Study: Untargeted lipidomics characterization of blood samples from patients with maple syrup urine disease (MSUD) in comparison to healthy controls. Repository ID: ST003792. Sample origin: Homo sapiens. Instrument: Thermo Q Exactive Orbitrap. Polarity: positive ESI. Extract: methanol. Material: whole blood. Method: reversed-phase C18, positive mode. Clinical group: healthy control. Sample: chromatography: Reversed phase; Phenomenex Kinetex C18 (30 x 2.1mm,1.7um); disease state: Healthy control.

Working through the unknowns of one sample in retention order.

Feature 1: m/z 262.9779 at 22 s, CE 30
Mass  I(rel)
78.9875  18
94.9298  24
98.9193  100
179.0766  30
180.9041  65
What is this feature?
Likely inorganic or metal-containing ion. The spectrum may be mixed.

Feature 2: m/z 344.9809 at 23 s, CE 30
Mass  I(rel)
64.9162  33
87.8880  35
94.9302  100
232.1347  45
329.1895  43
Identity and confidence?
Likely inorganic or metal-containing ion. The spectrum may be mixed.

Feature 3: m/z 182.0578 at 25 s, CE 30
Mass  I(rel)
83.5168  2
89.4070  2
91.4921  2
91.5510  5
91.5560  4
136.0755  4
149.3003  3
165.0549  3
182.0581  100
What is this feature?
Composition C7H13KNO2+; not identified further. Another ion of the same compound would help confirm this.

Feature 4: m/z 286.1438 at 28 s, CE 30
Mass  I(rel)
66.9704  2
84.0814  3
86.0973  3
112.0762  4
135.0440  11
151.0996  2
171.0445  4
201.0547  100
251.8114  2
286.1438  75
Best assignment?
Ion formula probably C17H20NO3+. The call may need more than this one scan.

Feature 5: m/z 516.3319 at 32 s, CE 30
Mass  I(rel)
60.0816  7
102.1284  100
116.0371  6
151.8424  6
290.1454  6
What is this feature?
Fragments with one fitting formula: 102.1284 C6H16N+, 60.0816 C3H10N+. Formula: undetermined. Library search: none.

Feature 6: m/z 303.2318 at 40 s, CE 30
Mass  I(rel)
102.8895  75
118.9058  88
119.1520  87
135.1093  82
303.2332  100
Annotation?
Ion formula probably C20H31O2+. Some main peaks are unassigned, so the spectrum may be mixed.

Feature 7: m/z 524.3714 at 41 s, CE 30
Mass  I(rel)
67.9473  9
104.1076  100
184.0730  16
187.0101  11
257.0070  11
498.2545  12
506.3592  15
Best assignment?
Ion formula probably C26H55NO7P+. A better scan would help confirm this.

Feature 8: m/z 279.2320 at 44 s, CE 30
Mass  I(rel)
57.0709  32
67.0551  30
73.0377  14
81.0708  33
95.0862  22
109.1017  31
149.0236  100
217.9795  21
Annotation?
Main product ions: 109.1017 C8H13+, 95.0862 C7H11+, 81.0708 C6H9+, 67.0551 C5H7+, 57.0709 C4H9+. Composition C18H31O2+; not identified further. Likely class: Fatty Acyls.

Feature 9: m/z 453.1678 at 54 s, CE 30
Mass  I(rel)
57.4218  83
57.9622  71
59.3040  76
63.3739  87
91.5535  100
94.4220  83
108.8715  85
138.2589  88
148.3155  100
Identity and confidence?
Ion formula probably C24H30KO6+. Another ion of the same compound would help confirm this. Some main peaks are unassigned, so the spectrum may be mixed.

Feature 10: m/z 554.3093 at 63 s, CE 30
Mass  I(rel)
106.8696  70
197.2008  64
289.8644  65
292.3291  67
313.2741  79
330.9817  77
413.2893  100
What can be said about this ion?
Ion formula probably C25H49NO10P+. Some main peaks are unassigned, so the spectrum may be mixed.

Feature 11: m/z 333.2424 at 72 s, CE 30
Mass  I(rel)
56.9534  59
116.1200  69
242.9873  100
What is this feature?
Ion formula probably C21H33O3+. Some main peaks are unassigned, so the spectrum may be mixed.

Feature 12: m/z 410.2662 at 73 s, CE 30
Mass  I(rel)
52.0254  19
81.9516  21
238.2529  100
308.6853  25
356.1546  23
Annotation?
Composition C19H41NO6P+; not identified further. Another ion of the same compound would help confirm this.

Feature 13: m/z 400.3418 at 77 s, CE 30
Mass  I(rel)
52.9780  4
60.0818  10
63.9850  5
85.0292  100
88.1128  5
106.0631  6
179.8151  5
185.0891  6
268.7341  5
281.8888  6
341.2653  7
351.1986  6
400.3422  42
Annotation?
Composition C23H46NO4+; not identified further. Likely class: Fatty Acyls. A better scan would help confirm this.

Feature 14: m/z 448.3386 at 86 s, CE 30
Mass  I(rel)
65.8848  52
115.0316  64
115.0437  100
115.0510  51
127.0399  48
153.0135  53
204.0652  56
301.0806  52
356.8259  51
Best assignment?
Composition C25H47NNaO4+; not identified further. Another ion of the same compound would help confirm this. Some main peaks are unassigned, so the spectrum may be mixed.

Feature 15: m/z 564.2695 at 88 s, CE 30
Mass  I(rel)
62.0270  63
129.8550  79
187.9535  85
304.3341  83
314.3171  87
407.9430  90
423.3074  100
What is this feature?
Composition C24H48KNO9P+; not identified further. Another ion of the same compound would help confirm this. Some main peaks are unassigned, so the spectrum may be mixed.

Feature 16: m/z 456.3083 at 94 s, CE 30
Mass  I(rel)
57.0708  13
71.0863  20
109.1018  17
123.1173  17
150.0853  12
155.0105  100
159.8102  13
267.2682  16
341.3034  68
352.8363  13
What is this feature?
Main product ions: 155.0105 C3H8O5P+, 109.1018 C8H13+, 71.0863 C5H11+. Probably LPA 18:0, C21H43O7P, as [M+NH4]+.

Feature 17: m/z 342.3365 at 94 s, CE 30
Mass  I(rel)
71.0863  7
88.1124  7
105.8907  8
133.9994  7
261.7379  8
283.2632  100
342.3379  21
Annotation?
Fragments with one fitting formula: 88.1124 C5H14N+, 71.0863 C5H11+. Formula: undetermined. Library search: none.

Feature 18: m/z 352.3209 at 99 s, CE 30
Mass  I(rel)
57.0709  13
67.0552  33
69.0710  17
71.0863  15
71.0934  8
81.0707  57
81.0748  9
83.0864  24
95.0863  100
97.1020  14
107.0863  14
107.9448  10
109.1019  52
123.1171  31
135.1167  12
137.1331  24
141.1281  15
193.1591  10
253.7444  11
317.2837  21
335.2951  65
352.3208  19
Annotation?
Likely formula C22H38O2 ([M+NH4]+, ion C22H42NO2+). Likely class: Fatty Acyls.

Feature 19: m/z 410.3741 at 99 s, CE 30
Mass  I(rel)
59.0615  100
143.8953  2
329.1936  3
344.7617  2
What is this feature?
Fragments with one fitting formula: 59.0615 C2H7N2+. Candidate ion formulas, none certain: C24H48N3O2+ (score 0.10, explains 63%). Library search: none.
